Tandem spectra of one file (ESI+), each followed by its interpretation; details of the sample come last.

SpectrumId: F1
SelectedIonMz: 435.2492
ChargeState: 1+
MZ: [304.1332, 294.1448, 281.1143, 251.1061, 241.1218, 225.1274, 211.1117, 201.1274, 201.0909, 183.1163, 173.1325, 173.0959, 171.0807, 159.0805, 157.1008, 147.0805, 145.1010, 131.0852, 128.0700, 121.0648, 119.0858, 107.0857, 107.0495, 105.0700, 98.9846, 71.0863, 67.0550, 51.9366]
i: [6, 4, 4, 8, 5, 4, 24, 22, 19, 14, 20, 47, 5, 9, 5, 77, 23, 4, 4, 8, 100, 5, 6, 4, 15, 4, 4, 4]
Low-mass fragments fit 171.0807 C12H11O+, 121.0648 C8H9O+, 119.0858 C9H11+, 107.0495 C7H7O+. RT = 3.1 min

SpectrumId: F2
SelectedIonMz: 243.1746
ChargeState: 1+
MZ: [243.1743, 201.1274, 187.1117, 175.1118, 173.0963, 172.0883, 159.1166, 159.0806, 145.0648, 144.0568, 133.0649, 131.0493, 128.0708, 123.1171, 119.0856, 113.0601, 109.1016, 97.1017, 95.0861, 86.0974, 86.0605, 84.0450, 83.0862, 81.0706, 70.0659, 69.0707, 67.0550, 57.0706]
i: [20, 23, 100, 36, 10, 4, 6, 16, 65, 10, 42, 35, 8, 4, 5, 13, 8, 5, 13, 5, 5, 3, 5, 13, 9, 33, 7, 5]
Low-mass fragments fit 173.0963 C12H13O+, 159.0806 C11H11O+, 145.0648 C10H9O+, 133.0649 C9H9O+, 131.0493 C9H7O+, 119.0856 C9H11+, 109.1016 C8H13+, 95.0861 C7H11+, 83.0862 C6H11+, 81.0706 C6H9+. RT = 3.1 min

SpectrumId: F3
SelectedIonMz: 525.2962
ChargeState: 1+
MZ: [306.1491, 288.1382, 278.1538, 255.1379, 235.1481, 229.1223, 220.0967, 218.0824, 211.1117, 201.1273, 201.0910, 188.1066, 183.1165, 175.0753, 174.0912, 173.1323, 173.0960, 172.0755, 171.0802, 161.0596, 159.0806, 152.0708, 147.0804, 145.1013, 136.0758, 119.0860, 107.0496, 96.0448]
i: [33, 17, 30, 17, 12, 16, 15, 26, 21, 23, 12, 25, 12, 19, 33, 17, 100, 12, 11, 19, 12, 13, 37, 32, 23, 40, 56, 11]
Low-mass fragments fit 159.0806 C11H11O+, 152.0708 C8H10NO2+, 145.1013 C11H13+, 136.0758 C8H10NO+, 119.0860 C9H11+, 107.0496 C7H7O+, 96.0448 C5H6NO+. RT = 3.1 min

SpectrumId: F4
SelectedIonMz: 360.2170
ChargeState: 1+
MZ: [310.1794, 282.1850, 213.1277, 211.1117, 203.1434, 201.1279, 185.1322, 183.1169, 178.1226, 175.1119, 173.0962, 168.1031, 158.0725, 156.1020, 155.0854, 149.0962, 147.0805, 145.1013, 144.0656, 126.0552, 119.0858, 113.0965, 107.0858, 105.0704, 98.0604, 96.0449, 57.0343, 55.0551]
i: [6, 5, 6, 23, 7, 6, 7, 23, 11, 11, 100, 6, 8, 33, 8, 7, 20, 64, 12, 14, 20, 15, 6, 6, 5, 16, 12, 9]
Low-mass fragments fit 156.1020 C8H14NO2+, 149.0962 C10H13O+, 145.1013 C11H13+, 144.0656 C6H10NO3+, 126.0552 C6H8NO2+, 119.0858 C9H11+, 113.0965 C7H13O+, 107.0858 C8H11+, 105.0704 C8H9+, 98.0604 C5H8NO+, 96.0449 C5H6NO+. RT = 3.1 min

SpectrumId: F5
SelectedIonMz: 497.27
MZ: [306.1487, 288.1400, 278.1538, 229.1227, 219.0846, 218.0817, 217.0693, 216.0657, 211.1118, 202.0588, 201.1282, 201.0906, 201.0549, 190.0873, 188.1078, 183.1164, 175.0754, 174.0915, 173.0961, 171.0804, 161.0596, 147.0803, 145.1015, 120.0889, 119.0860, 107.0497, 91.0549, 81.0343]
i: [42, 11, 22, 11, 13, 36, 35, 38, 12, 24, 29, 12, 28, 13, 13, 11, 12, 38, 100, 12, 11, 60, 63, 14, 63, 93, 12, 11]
Low-mass fragments fit 174.0915 C11H12NO+, 145.1015 C11H13+, 119.0860 C9H11+, 107.0497 C7H7O+, 91.0549 C7H7+. RT = 3.1 min

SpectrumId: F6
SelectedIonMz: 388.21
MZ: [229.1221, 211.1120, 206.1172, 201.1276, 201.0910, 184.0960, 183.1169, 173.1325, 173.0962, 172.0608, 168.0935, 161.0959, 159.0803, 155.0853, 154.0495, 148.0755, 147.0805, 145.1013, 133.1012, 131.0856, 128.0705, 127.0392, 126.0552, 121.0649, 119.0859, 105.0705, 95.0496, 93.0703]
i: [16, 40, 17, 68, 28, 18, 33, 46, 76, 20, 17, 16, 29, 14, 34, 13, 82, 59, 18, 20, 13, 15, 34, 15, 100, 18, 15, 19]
Low-mass fragments fit 172.0608 C7H10NO4+, 145.1013 C11H13+, 133.1012 C10H13+, 131.0856 C10H11+, 127.0392 C6H7O3+, 126.0552 C6H8NO2+, 121.0649 C8H9O+, 119.0859 C9H11+, 105.0705 C8H9+, 95.0496 C6H7O+, 93.0703 C7H9+. RT = 3.1 min

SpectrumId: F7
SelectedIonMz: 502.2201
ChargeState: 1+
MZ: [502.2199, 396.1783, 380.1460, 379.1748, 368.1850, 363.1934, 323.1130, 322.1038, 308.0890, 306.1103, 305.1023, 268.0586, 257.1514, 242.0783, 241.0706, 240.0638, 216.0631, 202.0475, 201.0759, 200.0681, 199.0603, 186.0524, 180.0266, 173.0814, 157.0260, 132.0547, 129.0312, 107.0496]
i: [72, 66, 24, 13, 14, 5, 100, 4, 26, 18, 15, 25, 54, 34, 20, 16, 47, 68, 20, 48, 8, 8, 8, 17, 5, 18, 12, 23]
Low-mass fragments fit 173.0814 C8H13O4+, 107.0496 C7H7O+. RT = 3.1 min

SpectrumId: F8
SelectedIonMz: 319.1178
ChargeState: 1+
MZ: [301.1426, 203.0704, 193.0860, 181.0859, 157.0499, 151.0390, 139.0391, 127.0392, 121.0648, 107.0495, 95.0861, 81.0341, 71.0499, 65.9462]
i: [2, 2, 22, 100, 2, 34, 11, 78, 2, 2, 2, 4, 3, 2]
Low-mass fragments fit 139.0391 C7H7O3+, 127.0392 C6H7O3+. RT = 3.2 min

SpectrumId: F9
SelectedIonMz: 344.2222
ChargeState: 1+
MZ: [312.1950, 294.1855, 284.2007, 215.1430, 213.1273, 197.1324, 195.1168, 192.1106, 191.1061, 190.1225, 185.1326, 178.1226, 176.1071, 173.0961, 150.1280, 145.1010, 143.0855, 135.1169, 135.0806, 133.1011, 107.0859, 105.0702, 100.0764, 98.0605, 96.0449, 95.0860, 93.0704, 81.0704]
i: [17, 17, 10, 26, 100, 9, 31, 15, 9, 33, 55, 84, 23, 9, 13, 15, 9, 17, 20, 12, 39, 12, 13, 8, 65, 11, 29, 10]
Low-mass fragments fit 150.1280 C10H16N+, 135.1169 C10H15+, 135.0806 C9H11O+, 107.0859 C8H11+, 105.0702 C8H9+, 100.0764 C5H10NO+, 98.0605 C5H8NO+, 96.0449 C5H6NO+, 95.0860 C7H11+, 93.0704 C7H9+, 81.0704 C6H9+. RT = 3.2 min

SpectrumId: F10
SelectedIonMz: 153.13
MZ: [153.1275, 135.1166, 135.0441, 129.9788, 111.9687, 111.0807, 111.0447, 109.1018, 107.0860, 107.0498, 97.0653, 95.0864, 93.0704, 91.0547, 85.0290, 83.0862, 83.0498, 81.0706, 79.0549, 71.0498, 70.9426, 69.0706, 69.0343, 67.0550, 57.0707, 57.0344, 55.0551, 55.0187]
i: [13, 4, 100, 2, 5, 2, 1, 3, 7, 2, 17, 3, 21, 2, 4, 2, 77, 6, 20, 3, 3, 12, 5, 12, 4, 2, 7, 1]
Low-mass fragments fit 83.0498 C5H7O+, 81.0706 C6H9+, 79.0549 C6H7+. RT = 3.2 min

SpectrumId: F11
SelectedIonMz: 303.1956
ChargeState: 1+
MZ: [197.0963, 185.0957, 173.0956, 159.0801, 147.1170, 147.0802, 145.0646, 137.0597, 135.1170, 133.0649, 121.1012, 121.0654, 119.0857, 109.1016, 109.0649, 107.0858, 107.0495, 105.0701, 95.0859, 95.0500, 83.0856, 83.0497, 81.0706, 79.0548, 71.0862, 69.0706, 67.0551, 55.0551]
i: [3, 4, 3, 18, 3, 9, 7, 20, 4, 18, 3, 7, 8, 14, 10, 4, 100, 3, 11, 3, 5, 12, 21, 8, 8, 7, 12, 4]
Low-mass fragments fit 133.0649 C9H9O+, 121.0654 C8H9O+, 119.0857 C9H11+, 109.1016 C8H13+, 109.0649 C7H9O+, 107.0495 C7H7O+, 95.0859 C7H11+, 83.0856 C6H11+, 83.0497 C5H7O+, 81.0706 C6H9+, 79.0548 C6H7+, 71.0862 C5H11+, 69.0706 C5H9+. RT = 3.2 min

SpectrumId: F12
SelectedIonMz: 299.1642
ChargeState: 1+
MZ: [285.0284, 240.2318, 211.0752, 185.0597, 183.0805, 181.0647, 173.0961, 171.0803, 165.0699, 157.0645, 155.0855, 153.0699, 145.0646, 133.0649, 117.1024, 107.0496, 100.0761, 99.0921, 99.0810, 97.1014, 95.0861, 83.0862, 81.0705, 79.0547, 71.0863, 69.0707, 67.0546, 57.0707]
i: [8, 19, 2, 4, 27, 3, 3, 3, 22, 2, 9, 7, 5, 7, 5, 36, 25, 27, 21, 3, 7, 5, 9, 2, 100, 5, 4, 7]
Low-mass fragments fit 133.0649 C9H9O+, 107.0496 C7H7O+, 100.0761 C5H10NO+, 99.0921 C5H11N2+, 99.0810 C6H11O+, 95.0861 C7H11+, 83.0862 C6H11+, 81.0705 C6H9+. RT = 3.2 min

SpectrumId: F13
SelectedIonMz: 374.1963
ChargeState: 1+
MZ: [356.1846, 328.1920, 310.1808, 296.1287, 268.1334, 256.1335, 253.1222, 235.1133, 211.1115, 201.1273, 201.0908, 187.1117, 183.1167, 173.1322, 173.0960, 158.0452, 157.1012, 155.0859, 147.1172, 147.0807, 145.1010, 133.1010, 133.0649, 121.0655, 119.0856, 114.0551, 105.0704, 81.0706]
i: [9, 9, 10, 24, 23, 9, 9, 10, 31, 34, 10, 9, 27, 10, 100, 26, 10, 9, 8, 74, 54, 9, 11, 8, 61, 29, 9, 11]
Low-mass fragments fit 158.0452 C6H8NO4+, 155.0859 C12H11+, 147.1172 C11H15+, 147.0807 C10H11O+, 133.0649 C9H9O+, 121.0655 C8H9O+, 119.0856 C9H11+, 114.0551 C5H8NO2+, 105.0704 C8H9+, 81.0706 C6H9+. RT = 3.2 min

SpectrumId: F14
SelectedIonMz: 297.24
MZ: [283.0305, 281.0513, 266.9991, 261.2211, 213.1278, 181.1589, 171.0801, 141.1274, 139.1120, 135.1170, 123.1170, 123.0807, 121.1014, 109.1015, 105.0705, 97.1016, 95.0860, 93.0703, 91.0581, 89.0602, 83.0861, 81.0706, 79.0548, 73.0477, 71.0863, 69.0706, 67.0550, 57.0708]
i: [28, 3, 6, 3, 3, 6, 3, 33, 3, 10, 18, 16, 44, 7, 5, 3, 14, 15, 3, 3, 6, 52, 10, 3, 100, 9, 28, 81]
Low-mass fragments fit 95.0860 C7H11+, 93.0703 C7H9+, 83.0861 C6H11+, 81.0706 C6H9+, 79.0548 C6H7+, 69.0706 C5H9+. RT = 3.3 min

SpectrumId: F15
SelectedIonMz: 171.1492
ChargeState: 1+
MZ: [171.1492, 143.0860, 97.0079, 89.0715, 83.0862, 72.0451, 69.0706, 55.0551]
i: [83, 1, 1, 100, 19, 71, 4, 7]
Low-mass fragments fit 89.0715 C3H9N2O+, 83.0862 C6H11+. RT = 3.3 min

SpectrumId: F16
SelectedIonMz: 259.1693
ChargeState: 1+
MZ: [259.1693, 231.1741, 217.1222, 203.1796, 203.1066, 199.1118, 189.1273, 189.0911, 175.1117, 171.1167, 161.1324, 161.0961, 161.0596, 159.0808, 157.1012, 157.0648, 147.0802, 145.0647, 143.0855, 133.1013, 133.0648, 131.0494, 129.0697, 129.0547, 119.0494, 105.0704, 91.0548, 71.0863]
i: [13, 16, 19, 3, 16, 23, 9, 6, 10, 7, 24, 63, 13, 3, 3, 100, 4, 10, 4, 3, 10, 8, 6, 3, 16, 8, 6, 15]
Low-mass fragments fit 133.0648 C9H9O+, 105.0704 C8H9+, 91.0548 C7H7+. RT = 3.3 min

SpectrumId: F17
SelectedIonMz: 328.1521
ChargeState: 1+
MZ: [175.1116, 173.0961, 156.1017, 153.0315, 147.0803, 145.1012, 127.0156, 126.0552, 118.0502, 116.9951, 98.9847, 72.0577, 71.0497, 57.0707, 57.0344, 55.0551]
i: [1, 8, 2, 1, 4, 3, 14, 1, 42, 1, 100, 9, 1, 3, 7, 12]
Low-mass fragments fit 118.0502 C4H8NO3+. RT = 3.3 min

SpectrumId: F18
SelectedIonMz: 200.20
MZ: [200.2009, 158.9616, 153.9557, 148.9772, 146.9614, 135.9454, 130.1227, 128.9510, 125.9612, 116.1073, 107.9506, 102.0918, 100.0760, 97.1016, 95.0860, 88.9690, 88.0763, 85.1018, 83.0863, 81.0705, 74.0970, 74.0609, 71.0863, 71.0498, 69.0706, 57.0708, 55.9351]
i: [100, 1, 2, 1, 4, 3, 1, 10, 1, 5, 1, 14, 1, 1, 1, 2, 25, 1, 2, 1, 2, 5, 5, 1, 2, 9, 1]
Low-mass fragments fit 116.1073 C6H14NO+, 102.0918 C5H12NO+, 100.0760 C5H10NO+, 88.0763 C4H10NO+, 85.1018 C6H13+, 83.0863 C6H11+, 74.0970 C4H12N+, 69.0706 C5H9+. RT = 3.3 min

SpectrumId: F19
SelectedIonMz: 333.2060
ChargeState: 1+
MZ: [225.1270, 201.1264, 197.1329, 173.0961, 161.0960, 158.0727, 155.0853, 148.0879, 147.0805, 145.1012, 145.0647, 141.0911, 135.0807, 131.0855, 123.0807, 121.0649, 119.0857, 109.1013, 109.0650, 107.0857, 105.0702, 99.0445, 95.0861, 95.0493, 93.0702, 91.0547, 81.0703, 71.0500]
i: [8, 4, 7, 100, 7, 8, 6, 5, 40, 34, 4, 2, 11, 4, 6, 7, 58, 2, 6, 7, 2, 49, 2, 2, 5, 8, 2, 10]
Low-mass fragments fit 135.0807 C9H11O+, 123.0807 C8H11O+, 121.0649 C8H9O+, 119.0857 C9H11+, 109.0650 C7H9O+, 107.0857 C8H11+, 99.0445 C5H7O2+, 91.0547 C7H7+. RT = 3.3 min

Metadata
Organism: Penicillium sp.
Instrument: Q-Exactive Plus
Preparation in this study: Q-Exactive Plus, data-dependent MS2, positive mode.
Run details: medium: potato dextrose broth, SPE-depleted; method: Q-Exactive Plus, ddMS2, positive mode
Title: Penicillium sp SPE DepletedMedia
Tags: Penicillium
Repository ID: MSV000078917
